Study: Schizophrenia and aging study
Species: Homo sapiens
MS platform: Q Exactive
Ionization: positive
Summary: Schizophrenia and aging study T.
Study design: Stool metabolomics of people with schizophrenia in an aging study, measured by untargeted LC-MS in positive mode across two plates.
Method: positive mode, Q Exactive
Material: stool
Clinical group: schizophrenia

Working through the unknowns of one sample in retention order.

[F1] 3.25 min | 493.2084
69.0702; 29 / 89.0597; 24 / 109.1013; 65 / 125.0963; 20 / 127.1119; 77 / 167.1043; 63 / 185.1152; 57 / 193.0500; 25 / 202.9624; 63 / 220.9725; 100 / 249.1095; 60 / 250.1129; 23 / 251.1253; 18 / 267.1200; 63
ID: Tentative composition C20H38NaO10S+.
Fragment ions: m/z 69.0702 C5H9+; m/z 89.0597 C4H9O2+; m/z 109.1013 C8H13+; m/z 125.0963 C8H13O+; m/z 127.1119 C8H15O+; m/z 167.1043 C8H16NaO2+; m/z 185.1152 C8H18NaO3+; m/z 193.0500 C10H9O4+; m/z 202.9624 C4H4NaO6S+; m/z 220.9725 C4H6NaO7S+; m/z 251.1253 C12H20NaO4+

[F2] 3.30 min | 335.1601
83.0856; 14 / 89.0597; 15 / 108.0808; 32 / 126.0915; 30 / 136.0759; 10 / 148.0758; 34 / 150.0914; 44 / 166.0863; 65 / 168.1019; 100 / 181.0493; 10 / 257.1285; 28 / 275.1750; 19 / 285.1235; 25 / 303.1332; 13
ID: Ion C17H23N2O5+, likely [M+H]+ of C17H22N2O5; structure open. A better scan would help confirm this.
Fragment ions: m/z 83.0856 C6H11+; m/z 108.0808 C7H10N+; m/z 126.0915 C7H12NO+; m/z 136.0759 C8H10NO+; m/z 148.0758 C9H10NO+; m/z 150.0914 C9H12NO+; m/z 166.0863 C9H12NO2+; m/z 168.1019 C9H14NO2+; m/z 181.0493 C9H9O4+; m/z 257.1285 C15H17N2O2+ (C2H6O3 lost); m/z 285.1235 C16H17N2O3+ (CH6O2 lost); m/z 303.1332 C16H19N2O4+ (CH4O lost)

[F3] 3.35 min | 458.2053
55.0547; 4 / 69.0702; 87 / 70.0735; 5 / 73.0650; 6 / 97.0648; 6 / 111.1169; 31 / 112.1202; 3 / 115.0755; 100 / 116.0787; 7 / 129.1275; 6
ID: By mass alone: 129.1275 C8H17O+, 115.0755 C6H11O2+, 111.1169 C8H15+, 97.0648 C6H9O+, 73.0650 C4H9O+, 69.0702 C5H9+. Ranked ion formulas (unconfirmed): C18H36NO10S+, score 0.19. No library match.

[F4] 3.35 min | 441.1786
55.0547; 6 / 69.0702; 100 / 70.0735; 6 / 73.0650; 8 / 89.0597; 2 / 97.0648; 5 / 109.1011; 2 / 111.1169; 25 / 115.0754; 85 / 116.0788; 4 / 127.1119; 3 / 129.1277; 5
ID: By mass alone: 115.0754 C6H11O2+, 111.1169 C8H15+, 97.0648 C6H9O+, 73.0650 C4H9O+, 69.0702 C5H9+, 55.0547 C4H7+. Ranked ion formulas (unconfirmed): C21H30ClN2O6+, score 0.14. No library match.

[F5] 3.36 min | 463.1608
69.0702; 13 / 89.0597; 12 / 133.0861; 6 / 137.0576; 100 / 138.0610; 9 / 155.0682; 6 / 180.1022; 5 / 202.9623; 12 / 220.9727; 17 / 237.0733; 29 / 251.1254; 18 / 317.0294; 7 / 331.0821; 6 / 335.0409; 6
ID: By mass alone: 133.0861 C6H13O3+, 89.0597 C4H9O2+, 69.0702 C5H9+. Ranked ion formulas (unconfirmed): C18H32NaO10S+, score 0.12. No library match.

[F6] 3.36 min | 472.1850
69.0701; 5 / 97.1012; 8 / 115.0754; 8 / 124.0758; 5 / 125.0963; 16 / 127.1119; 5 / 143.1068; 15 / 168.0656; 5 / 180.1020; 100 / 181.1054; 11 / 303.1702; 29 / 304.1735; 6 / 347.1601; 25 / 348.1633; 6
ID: By mass alone: 168.0656 C8H10NO3+, 143.1068 C8H15O2+, 127.1119 C8H15O+, 125.0963 C8H13O+, 124.0758 C7H10NO+, 115.0754 C6H11O2+, 97.1012 C7H13+. No confident formula. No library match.

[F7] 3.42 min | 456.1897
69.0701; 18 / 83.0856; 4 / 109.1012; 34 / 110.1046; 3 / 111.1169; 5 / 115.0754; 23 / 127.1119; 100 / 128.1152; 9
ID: By mass alone: 127.1119 C8H15O+, 115.0754 C6H11O2+, 109.1012 C8H13+, 69.0701 C5H9+. Ranked ion formulas (unconfirmed): C18H34NO10S+, score 0.30. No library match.

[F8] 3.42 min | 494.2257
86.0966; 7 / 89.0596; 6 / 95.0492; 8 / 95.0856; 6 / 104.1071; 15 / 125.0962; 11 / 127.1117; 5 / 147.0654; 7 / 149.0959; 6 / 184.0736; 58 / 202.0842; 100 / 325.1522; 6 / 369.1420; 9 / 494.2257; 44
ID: By mass alone: 149.0959 C10H13O+, 147.0654 C6H11O4+, 127.1117 C8H15O+, 125.0962 C8H13O+, 104.1071 C5H14NO+, 95.0856 C7H11+, 95.0492 C6H7O+, 89.0596 C4H9O2+, 86.0966 C5H12N+. Often a marker: 104.1071 (choline); isomers are possible. Ranked ion formulas (unconfirmed): C25H33N3NaO6+, score 0.13. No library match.

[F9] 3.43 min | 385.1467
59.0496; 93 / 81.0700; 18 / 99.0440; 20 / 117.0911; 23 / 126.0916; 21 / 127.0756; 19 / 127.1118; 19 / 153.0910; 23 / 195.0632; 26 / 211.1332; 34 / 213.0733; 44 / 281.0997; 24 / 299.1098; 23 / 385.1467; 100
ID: [M+Na]+ of C16H26O9, probably CC(O)CC(=O)OC(C)CC(=O)OC(C)CC(=O)OC(C)CC(=O)O. Class: Carboxylic acids and derivatives. This ion alone may not settle the call.
Fragment ions: m/z 59.0496 C3H7O+; m/z 81.0700 C6H9+; m/z 99.0440 C5H7O2+; m/z 117.0911 C6H13O2+; m/z 127.0756 C7H11O2+; m/z 127.1118 C8H15O+; m/z 153.0910 C9H13O2+; m/z 195.0632 C8H12NaO4+; m/z 211.1332 C12H19O3+; m/z 213.0733 C8H14NaO5+; m/z 281.0997 C12H18NaO6+; m/z 299.1098 C12H20NaO7+ (C4H6O2 lost); m/z 385.1467 C16H26NaO9+ precursor

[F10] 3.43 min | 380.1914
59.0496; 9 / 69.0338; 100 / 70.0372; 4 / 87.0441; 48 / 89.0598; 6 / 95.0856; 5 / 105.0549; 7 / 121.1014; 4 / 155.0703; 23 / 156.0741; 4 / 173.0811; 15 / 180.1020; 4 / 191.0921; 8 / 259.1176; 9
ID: [M+NH4]+ of C16H26O9, probably CC(O)CC(=O)OC(C)CC(=O)OC(C)CC(=O)OC(C)CC(=O)O. Class: Carboxylic acids and derivatives.
Fragment ions: m/z 59.0496 C3H7O+; m/z 69.0338 C4H5O+; m/z 87.0441 C4H7O2+; m/z 89.0598 C4H9O2+; m/z 95.0856 C7H11+; m/z 105.0549 C4H9O3+; m/z 121.1014 C9H13+; m/z 155.0703 C8H11O3+; m/z 173.0811 C8H13O4+; m/z 180.1020 C10H14NO2+; m/z 191.0921 C8H15O5+; m/z 259.1176 C12H19O6+
Structure candidates for C16H26O9 [M+NH4]+, most likely first: CC(O)CC(=O)OC(C)CC(=O)OC(C)CC(=O)OC(C)CC(=O)O 75%; other 25%

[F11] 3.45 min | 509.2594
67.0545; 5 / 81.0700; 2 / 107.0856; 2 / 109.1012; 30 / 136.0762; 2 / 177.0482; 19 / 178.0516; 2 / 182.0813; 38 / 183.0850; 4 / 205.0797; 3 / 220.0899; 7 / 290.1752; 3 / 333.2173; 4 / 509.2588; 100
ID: [M+H]+ of C28H36N4O3S; a weak lead is O=C1C2C3CC(O)C(C3)C2C(=O)N1CC1CCCCC1CN1CCN(c2nsc3ccccc23)CC1 or something close to it.
Fragment ions: m/z 67.0545 C5H7+; m/z 81.0700 C6H9+; m/z 107.0856 C8H11+; m/z 109.1012 C8H13+; m/z 136.0762 C8H10NO+; m/z 177.0482 C9H9N2S+; m/z 182.0813 C9H12NO3+; m/z 205.0797 C11H13N2S+; m/z 220.0899 C11H14N3S+; m/z 290.1752 C17H24NO3+; m/z 333.2173 C19H29N2O3+; m/z 509.2588 C28H37N4O3S+ precursor
Structure candidates for C28H36N4O3S [M+H]+, most likely first: O=C1C2C3CCC(C3O)C2C(=O)N1CC1CCCCC1CN1CCN(c2nsc3ccccc23)CC1 30%; O=C1C2C3CC(O)C(C3)C2C(=O)N1CC1CCCCC1CN1CCN(c2nsc3ccccc23)CC1 18%; other 52%

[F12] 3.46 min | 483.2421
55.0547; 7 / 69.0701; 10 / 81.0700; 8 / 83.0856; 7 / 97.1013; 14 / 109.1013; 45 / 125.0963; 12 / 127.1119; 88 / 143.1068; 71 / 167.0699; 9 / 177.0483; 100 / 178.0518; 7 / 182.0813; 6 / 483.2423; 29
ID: By mass alone: 143.1068 C8H15O2+, 127.1119 C8H15O+, 125.0963 C8H13O+, 109.1013 C8H13+, 97.1013 C7H13+, 83.0856 C6H11+, 81.0700 C6H9+, 69.0701 C5H9+. Ranked ion formulas (unconfirmed): C26H35N4O3S+, score 0.27. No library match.

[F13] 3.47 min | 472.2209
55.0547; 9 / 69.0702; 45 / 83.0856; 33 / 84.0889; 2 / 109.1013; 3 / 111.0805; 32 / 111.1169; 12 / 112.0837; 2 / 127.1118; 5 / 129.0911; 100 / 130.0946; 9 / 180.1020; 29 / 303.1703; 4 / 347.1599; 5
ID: By mass alone: 129.0911 C7H13O2+, 127.1118 C8H15O+, 111.1169 C8H15+, 111.0805 C7H11O+, 83.0856 C6H11+, 69.0702 C5H9+, 55.0547 C4H7+. No confident formula. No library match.

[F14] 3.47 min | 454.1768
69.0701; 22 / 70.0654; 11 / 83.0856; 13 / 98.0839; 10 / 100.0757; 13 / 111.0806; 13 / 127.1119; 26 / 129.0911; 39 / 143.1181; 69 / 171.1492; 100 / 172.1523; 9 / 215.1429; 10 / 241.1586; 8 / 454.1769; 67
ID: Ion C22H27F3N3O2S+, likely [M+H]+ of C22H26F3N3O2S; structure open.
Fragment ions: m/z 69.0701 C5H9+; m/z 70.0654 C4H8N+; m/z 83.0856 C6H11+; m/z 100.0757 C5H10NO+; m/z 111.0806 C7H11O+; m/z 127.1119 C8H15O+; m/z 129.0911 C7H13O2+; m/z 143.1181 C7H15N2O+; m/z 171.1492 C9H19N2O+; m/z 215.1429 C15H19O+; m/z 241.1586 C17H21O+; m/z 454.1769 C22H27F3N3O2S+ precursor
Structure candidates for C22H26F3N3O2S [M+H]+, most likely first: 7-hydroxyfluphenazine, OCCN1CCN(CCCN2c3ccc(O)cc3Sc3ccc(C(F)(F)F)cc32)CC1 21%; Fluphenazine Sulfoxide, O=S1c2ccccc2N(CCCN2CCN(CCO)CC2)c2cc(C(F)(F)F)ccc21 12%; OCCN1CCN(CCCN2c3cc(C(F)(F)F)ccc3Sc3cccc(O)c32)CC1 (in silico) 4%; OCCN1CCN(CCCN2c3cc(C(F)(F)F)ccc3Sc3c(O)cccc32)CC1 (in silico) 3%; other 60%

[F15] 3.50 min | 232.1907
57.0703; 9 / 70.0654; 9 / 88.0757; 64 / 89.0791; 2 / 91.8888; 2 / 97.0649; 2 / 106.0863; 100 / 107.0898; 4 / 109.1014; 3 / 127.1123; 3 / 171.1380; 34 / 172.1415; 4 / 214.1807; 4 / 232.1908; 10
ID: [M+H]+ of C12H25NO3, probably N,N-bis(2-hydroxyethyl)octanamide, CCCCCCCC(=O)N(CCO)CCO.
Fragment ions: m/z 57.0703 C4H9+ (*CCCC); m/z 70.0654 C4H8N+; m/z 88.0757 C4H10NO+; m/z 106.0863 C4H12NO2+ (*N(CCO)CCO); m/z 171.1380 C10H19O2+ (C2H7NO lost); m/z 232.1908 C12H26NO3+ precursor
Structure candidates for C12H25NO3 [M+H]+, most likely first: N,N-bis(2-hydroxyethyl)octanamide, CCCCCCCC(=O)N(CCO)CCO 78%; other 22%

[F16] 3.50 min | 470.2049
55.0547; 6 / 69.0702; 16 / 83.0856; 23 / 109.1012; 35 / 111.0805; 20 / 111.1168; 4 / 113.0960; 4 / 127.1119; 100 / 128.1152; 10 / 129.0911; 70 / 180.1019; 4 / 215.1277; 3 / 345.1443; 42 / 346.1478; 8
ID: By mass alone: 129.0911 C7H13O2+, 127.1119 C8H15O+, 111.0805 C7H11O+, 109.1012 C8H13+, 83.0856 C6H11+, 69.0702 C5H9+, 55.0547 C4H7+. Ranked ion formulas (unconfirmed): C26H29N3NaO4+, score 0.11. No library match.

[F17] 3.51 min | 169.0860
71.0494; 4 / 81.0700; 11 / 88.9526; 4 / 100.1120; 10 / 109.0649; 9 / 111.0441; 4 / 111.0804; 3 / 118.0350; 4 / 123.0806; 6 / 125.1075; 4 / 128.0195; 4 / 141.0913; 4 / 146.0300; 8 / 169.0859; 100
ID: Ion C9H13O3+, likely [M+H]+ of C9H12O3; structure open.
Fragment ions: m/z 71.0494 C4H7O+ (C5H6O2 lost); m/z 81.0700 C6H9+ (C3H4O3 lost); m/z 109.0649 C7H9O+ (C2H4O2 lost); m/z 111.0441 C6H7O2+ (C3H6O lost); m/z 111.0804 C7H11O+ (C2H2O2 lost); m/z 123.0806 C8H11O+ (CH2O2 lost); m/z 141.0913 C8H13O2+ (CO lost); m/z 169.0859 C9H13O3+ precursor
Structure candidates for C9H12O3 [M+H]+, most likely first: 3-methyl-2-(3-oxobutyl)-2H-furan-5-one, CC(=O)CCC1OC(=O)C=C1C 8%; CC(=O)CCC1=C(C)COC1=O (in silico) 4%; other 88%

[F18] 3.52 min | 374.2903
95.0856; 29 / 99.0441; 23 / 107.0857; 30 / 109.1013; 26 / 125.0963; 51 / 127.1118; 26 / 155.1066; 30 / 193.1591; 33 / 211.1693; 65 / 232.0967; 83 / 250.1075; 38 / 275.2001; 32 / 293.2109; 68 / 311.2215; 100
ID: Tentative composition C20H40NO5+.
Fragment ions: m/z 95.0856 C7H11+; m/z 99.0441 C5H7O2+; m/z 107.0857 C8H11+; m/z 109.1013 C8H13+; m/z 125.0963 C8H13O+; m/z 127.1118 C8H15O+; m/z 155.1066 C9H15O2+; m/z 193.1591 C13H21O+; m/z 211.1693 C13H23O2+; m/z 275.2001 C18H27O2+ (C2H13NO3 lost); m/z 293.2109 C18H29O3+ (C2H11NO2 lost); m/z 311.2215 C18H31O4+ (C2H9NO lost)
Structure candidates for C20H36O5 [M+NH4]+, most likely first: CCC1OC(=O)C(C)C(O)C(C)C(O)C(C)CC(C)C(=O)CCC1C 8%; CCC1OC(=O)C(C)C(O)C(C)C(O)C(C)CCC(=O)C(C)CC1C 6%; CCC1OC(=O)C(C)C(O)C(C)CC(C)CCC(=O)C(C)C(O)C1C 4%; CCC1OC(=O)C(C)C(O)C(C)CC(C)CC(C)C(=O)CC(O)C1C 3%; other 79%

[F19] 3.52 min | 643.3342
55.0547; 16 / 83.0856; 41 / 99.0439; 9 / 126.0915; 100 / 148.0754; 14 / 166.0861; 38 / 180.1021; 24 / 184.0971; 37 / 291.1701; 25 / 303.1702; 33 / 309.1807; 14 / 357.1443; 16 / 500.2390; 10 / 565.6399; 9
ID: By mass alone: 148.0754 C9H10NO+, 126.0915 C7H12NO+, 99.0439 C5H7O2+, 83.0856 C6H11+, 55.0547 C4H7+. No confident formula. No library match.

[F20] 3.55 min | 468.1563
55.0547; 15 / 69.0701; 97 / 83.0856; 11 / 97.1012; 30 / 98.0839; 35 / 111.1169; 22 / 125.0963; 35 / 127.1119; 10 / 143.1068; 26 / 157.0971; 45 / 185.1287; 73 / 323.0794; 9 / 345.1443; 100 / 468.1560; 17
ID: Tentative composition C22H25F3N3O3S+.
Fragment ions: m/z 55.0547 C4H7+; m/z 69.0701 C5H9+; m/z 83.0856 C6H11+; m/z 97.1012 C7H13+; m/z 111.1169 C8H15+; m/z 125.0963 C8H13O+; m/z 127.1119 C8H15O+; m/z 143.1068 C8H15O2+; m/z 157.0971 C7H13N2O2+; m/z 185.1287 C9H17N2O2+; m/z 323.0794 C19H10F3N2+; m/z 468.1560 C22H25F3N3O3S+ precursor
Structure candidates for C22H24F3N3O3S [M+H]+, most likely first: O=C(O)CN1CCN(CCCN2c3ccc(O)cc3Sc3ccc(C(F)(F)F)cc32)CC1 (in silico) 11%; O=C(O)CN1CCN(CCCN2c3ccccc3S(=O)c3ccc(C(F)(F)F)cc32)CC1 (in silico) 4%; other 85%

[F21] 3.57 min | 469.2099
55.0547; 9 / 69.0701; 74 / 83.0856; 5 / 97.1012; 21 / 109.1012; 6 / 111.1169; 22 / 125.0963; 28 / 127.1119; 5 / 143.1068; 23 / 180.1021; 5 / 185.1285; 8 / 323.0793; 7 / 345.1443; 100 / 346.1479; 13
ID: Tentative composition C20H37O10S+. This ion alone may not settle the call.
Fragment ions: m/z 55.0547 C4H7+; m/z 69.0701 C5H9+; m/z 83.0856 C6H11+; m/z 97.1012 C7H13+; m/z 109.1012 C8H13+; m/z 111.1169 C8H15+; m/z 125.0963 C8H13O+; m/z 127.1119 C8H15O+; m/z 143.1068 C8H15O2+; m/z 323.0793 C12H19O8S+

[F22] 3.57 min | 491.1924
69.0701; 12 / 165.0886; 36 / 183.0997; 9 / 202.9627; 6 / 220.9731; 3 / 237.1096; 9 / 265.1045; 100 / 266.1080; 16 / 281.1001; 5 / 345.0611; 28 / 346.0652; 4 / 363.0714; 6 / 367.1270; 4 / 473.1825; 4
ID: Tentative composition C20H36NaO10S+.
Fragment ions: m/z 69.0701 C5H9+; m/z 165.0886 C8H14NaO2+; m/z 183.0997 C8H16NaO3+; m/z 202.9627 C4H4NaO6S+; m/z 237.1096 C11H18NaO4+; m/z 281.1001 C12H18NaO6+; m/z 345.0611 C12H18NaO8S+; m/z 363.0714 C12H20NaO9S+

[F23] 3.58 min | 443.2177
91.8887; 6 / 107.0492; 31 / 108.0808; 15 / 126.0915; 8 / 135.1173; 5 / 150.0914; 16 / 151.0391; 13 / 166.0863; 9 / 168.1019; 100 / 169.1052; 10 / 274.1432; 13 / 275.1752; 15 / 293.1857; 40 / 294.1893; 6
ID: Tentative composition C24H31N2O6+.
Fragment ions: m/z 107.0492 C7H7O+; m/z 108.0808 C7H10N+; m/z 126.0915 C7H12NO+; m/z 135.1173 C10H15+; m/z 150.0914 C9H12NO+; m/z 151.0391 C8H7O3+; m/z 166.0863 C9H12NO2+; m/z 168.1019 C9H14NO2+; m/z 274.1432 C16H20NO3+; m/z 275.1752 C16H23N2O2+; m/z 293.1857 C16H25N2O3+

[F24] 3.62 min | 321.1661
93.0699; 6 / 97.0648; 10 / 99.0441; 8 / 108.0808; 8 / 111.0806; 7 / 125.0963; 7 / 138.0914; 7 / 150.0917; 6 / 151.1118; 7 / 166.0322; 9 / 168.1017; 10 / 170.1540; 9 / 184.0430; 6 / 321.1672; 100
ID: Tentative composition C16H26NaO5+. This ion alone may not settle the call.

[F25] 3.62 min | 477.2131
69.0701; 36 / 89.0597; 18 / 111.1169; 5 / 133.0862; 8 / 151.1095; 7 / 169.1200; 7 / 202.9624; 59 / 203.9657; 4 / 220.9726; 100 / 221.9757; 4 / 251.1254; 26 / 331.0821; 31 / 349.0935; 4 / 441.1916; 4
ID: Ion C20H38NaO9S+, likely [M+Na]+ of C20H38O9S; structure open.
Fragment ions: m/z 69.0701 C5H9+; m/z 89.0597 C4H9O2+; m/z 111.1169 C8H15+; m/z 133.0862 C6H13O3+; m/z 151.1095 C8H16NaO+; m/z 169.1200 C8H18NaO2+; m/z 202.9624 C4H4NaO6S+; m/z 220.9726 C4H6NaO7S+; m/z 251.1254 C12H20NaO4+; m/z 331.0821 C12H20NaO7S+; m/z 349.0935 C12H22NaO8S+

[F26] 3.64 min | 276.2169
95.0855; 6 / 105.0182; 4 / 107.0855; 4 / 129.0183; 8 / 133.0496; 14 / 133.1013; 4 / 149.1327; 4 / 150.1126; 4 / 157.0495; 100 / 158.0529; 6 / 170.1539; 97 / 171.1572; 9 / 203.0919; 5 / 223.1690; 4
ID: Tentative composition C14H30NO4+. This ion alone may not settle the call.
Fragment ions: m/z 95.0855 C7H11+; m/z 105.0182 C3H5O4+; m/z 133.0496 C5H9O4+; m/z 149.1327 C11H17+; m/z 150.1126 C6H16NO3+; m/z 170.1539 C10H20NO+

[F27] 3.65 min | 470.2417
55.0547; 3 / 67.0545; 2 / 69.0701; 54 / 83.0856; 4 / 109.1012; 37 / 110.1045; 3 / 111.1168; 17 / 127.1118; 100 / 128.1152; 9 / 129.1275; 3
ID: By mass alone: 127.1118 C8H15O+, 111.1168 C8H15+, 109.1012 C8H13+, 69.0701 C5H9+. Ranked ion formulas (unconfirmed): C20H40NO9S+, score 0.27. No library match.

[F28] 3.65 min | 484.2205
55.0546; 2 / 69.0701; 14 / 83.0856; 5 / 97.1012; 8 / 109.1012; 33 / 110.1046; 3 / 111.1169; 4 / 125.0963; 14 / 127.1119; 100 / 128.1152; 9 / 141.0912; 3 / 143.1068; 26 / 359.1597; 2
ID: By mass alone: 143.1068 C8H15O2+, 127.1119 C8H15O+, 125.0963 C8H13O+, 109.1012 C8H13+, 97.1012 C7H13+, 69.0701 C5H9+. Ranked ion formulas (unconfirmed): C22H35N3O7P+, score 0.39. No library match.

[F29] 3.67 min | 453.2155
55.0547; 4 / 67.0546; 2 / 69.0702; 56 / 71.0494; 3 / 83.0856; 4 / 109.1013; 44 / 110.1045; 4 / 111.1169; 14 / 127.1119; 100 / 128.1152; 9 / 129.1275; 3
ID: Tentative composition C20H37O9S+. This ion alone may not settle the call.
Fragment ions: m/z 69.0702 C5H9+; m/z 83.0856 C6H11+; m/z 109.1013 C8H13+; m/z 111.1169 C8H15+; m/z 127.1119 C8H15O+
